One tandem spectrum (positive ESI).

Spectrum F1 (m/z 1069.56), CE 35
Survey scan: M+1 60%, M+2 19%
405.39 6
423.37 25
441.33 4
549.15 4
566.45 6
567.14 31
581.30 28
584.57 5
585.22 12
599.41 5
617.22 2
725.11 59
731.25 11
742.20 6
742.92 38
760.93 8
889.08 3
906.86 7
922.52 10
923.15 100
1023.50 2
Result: Tentative composition C54H85O21+. This spectrum alone may not be enough to confirm it. Eluted at 2182 s.

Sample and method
Listed for the study as a whole: Medicago truncatula, blank sample
Acquired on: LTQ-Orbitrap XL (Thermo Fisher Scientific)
This injection: cultivar: Jemalong A17; organism: Medicago truncatula; treatment: 15N-labeled; tissue: shoot
Data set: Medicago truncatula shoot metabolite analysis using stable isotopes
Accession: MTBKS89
